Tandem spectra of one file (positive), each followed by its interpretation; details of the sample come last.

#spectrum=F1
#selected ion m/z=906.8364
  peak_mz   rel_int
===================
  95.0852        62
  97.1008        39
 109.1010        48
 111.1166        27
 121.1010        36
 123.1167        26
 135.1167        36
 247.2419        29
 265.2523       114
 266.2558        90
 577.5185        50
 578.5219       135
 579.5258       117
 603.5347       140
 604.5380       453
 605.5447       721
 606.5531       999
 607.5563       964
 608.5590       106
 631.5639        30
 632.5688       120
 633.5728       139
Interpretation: Best ion formula, uncertain: C57H110NO6+. What was isolated is the M+2 isotope of that ion. tR 28.8 min.

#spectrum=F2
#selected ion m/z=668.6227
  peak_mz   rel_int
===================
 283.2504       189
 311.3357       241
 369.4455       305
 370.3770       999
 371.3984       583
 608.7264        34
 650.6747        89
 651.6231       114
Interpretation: Best ion formula, uncertain: C45H80NO2+. What was isolated is the M+2 isotope of that ion. tR 28.7 min.

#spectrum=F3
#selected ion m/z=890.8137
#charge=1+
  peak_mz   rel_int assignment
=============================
 577.5845        39
 591.6086       999 C40H79O2+
 592.2708        23
 593.5707        26
 603.6021       523
 617.6263        49
 873.8810       146
Interpretation: Best ion formula, uncertain: C56H108NO6+. tR 28.4 min.

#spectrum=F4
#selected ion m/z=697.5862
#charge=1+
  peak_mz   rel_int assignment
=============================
 109.1010        20
 135.1167        26
 147.1168        40 C11H15+
 149.1325        25
 161.1324        41 C12H17+
 175.1481        21
 329.2450       999 C20H34NaO2+
 330.2483       152
 369.3513       102 C27H45+
 370.3548        22
 697.5888       828 precursor
Interpretation: A weak lead: CE 20:3, C47H78O2, [M+Na]+. (p = 0.52). tR 28.7 min.

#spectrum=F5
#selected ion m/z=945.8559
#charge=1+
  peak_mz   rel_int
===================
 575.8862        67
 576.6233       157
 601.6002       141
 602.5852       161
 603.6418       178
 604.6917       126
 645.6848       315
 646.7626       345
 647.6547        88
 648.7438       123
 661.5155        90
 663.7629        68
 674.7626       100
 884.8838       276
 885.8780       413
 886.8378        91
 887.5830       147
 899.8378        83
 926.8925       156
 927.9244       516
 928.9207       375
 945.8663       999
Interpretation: Best ion formula, uncertain: C59H113N2O6+. This ion alone may not settle the call. tR 28.8 min.

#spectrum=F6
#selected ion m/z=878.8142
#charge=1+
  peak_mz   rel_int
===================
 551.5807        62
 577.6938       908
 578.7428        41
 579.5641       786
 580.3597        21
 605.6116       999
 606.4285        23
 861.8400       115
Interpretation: Best ion formula, uncertain: C55H108NO6+. tR 28.8 min.

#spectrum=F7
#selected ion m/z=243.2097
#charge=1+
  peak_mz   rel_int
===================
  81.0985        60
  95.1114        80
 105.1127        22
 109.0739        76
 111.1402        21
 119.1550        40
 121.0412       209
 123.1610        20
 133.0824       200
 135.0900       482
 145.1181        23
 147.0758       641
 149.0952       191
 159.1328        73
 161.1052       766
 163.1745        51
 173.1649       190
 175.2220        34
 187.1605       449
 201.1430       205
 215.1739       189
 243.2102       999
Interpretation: Ion formula C18H27+; adduct and structure open. A better scan would help confirm this. Some main peaks are unassigned, so the spectrum may be mixed. tR 28.6 min.

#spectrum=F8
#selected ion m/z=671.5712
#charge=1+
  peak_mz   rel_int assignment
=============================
  95.0852        21
 109.1010        23
 135.1167        34
 147.1167        51 C11H15+
 149.1324        29
 161.1323        53 C12H17+
 175.1480        26
 303.2292       999 C18H32NaO2+
 304.2326       129
 369.3512       147 C27H45+
 370.3543        32
 671.5735       854 precursor
Interpretation: A weak lead: CE 18:2, C45H76O2, [M+Na]+. (p = 0.58). tR 28.7 min.

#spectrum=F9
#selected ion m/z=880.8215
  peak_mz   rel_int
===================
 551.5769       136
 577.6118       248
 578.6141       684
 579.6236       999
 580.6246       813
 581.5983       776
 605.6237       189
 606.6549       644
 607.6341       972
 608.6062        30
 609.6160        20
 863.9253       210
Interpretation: Best ion formula, uncertain: C55H108NO6+. What was isolated is the M+2 isotope of that ion. tR 29.0 min.

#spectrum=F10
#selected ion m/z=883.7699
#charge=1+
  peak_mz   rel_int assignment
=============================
 573.5575        45
 577.6103        75
 579.6293        66
 599.6022       919
 600.7071        91
 601.5860       708 C39H78NaO2+
 602.5590        50
 605.6407        95
 627.6041       999
 628.5350        83
Interpretation: Ion C55H104NaO6+, likely [M+Na]+ of C55H104O6; structure open. Class: Glycerolipids. A better scan would help confirm this. (p = 0.92). tR 28.8 min.

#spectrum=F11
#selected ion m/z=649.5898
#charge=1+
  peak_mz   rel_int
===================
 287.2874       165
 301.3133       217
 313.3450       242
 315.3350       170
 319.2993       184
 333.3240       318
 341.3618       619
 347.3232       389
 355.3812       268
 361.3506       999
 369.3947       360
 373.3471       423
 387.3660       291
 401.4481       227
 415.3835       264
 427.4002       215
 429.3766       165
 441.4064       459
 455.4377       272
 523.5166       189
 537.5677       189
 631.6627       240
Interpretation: Best ion formula, uncertain: C45H77O2+. A better scan would help confirm this. tR 28.7 min.

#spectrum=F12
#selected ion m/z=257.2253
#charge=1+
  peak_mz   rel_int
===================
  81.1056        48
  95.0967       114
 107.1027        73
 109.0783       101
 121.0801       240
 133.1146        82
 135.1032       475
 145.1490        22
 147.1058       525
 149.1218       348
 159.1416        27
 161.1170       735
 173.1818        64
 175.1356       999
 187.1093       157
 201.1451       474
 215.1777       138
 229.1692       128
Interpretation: Mass differences fit C3H6 to 215.1777. tR 28.6 min.

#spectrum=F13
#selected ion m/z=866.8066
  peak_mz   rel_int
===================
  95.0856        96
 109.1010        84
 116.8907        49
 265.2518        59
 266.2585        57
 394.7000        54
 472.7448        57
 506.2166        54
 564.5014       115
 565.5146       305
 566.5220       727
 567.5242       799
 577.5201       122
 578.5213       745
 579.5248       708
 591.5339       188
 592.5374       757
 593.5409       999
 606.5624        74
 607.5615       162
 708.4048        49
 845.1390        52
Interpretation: Best ion formula, uncertain: C54H106NO6+. What was isolated is the M+2 isotope of that ion. tR 28.5 min.

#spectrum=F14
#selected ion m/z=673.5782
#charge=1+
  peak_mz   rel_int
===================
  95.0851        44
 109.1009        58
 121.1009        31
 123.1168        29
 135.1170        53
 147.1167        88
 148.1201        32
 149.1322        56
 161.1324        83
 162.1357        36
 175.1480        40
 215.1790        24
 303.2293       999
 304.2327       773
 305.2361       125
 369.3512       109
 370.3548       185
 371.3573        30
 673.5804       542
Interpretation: Likely the lipid CE 18:2 (C45H76O2, [M+Na]+). What was isolated is the M+2 isotope of that ion. (p = 0.83). tR 28.8 min.

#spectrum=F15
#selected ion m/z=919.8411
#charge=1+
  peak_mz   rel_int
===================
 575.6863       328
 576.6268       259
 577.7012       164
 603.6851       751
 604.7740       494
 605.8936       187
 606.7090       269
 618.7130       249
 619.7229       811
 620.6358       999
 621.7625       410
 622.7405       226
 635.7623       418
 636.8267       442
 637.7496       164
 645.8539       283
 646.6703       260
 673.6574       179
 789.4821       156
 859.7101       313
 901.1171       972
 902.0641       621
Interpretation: Best ion formula, uncertain: C57H111N2O6+. This ion alone may not settle the call. tR 28.8 min.

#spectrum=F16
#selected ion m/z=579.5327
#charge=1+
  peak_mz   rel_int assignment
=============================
  93.0695        14
  95.0852       561  C7H11+
  96.0886        35
  97.1009       223  C7H13+
  98.1042        14
 109.1010       407  C8H13+
 110.1044        27
 111.1166       109  C8H15+
 121.1011        19
 123.1167       230  C9H15+
 125.1323        30  C9H17+
 135.1168        22
 137.1324       120 C10H17+
 151.1481        46 C11H19+
 165.1638        30 C12H21+
 221.2262        30 C16H29+
 239.2369       155 C16H31O+
 240.2401        19
 249.2578        24 C18H33+
 265.2523        14
 267.2682        83 C18H35O+
 579.5333       999 precursor
Interpretation: Best ion formula, uncertain: C37H71O4+. tR 28.9 min.

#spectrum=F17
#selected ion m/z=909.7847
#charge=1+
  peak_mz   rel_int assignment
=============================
 599.6038        41
 603.5966        58
 605.6357        92
 608.6555        46
 625.6224       828 C42H82NaO+
 626.7891       108
 627.6418       999
 628.6349        86
 629.6429        45
 653.6443        65 C42H85O4+
Interpretation: Ion C57H106NaO6+, likely [M+Na]+ of C57H106O6; structure open. Class: Glycerolipids. A better scan would help confirm this. (p = 0.89). tR 28.9 min.

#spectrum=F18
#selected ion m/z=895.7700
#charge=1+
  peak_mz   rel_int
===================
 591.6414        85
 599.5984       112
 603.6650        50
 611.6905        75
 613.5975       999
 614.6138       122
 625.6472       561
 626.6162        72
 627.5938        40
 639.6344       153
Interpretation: Ion formula C56H104NaO6+; adduct and structure open. A better scan would help confirm this. tR 28.5 min.

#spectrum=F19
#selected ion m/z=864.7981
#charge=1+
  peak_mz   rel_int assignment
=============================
 563.6102        89 C39H79O+
 565.5553       999 C37H73O3+
 577.5634       591
 591.5693       778 C39H75O3+
 605.5738        62
 847.7999       122
Interpretation: Best ion formula, uncertain: C54H106NO6+. tR 28.4 min.

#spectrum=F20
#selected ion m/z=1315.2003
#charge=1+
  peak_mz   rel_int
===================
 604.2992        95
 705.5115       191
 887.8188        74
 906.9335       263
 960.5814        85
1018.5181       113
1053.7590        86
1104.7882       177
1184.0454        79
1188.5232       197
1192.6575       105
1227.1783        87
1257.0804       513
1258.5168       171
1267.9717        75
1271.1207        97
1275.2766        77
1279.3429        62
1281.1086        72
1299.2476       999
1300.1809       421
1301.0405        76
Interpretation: Best ion formula, uncertain: C90H156NO4+. This ion alone may not settle the call. Some main peaks are unassigned, so the spectrum may be mixed. tR 28.6 min.

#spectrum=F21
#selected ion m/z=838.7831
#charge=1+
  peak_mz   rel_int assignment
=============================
 537.4908       274
 551.5410       423 C36H71O3+
 565.5058       999
 566.2058        25
 579.5340       173 C37H71O4+
 593.5889        47
Interpretation: Ion formula C52H104NO6+; adduct and structure open. Class: Glycerolipids. A better scan would help confirm this. (p = 0.90). tR 28.5 min.

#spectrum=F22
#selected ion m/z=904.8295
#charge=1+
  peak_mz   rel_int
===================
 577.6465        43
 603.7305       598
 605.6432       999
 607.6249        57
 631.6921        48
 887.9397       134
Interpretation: Best ion formula, uncertain: C57H110NO6+. A better scan would help confirm this. (p = 0.71). tR 28.9 min.

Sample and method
Acquired on: LTQ Velos ETD
Study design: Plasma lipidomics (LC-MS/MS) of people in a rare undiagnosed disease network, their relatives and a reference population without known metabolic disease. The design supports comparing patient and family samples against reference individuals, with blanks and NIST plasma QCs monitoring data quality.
Run type: pooled QC
Method: LC-MS/MS lipidomics positive mode
Title: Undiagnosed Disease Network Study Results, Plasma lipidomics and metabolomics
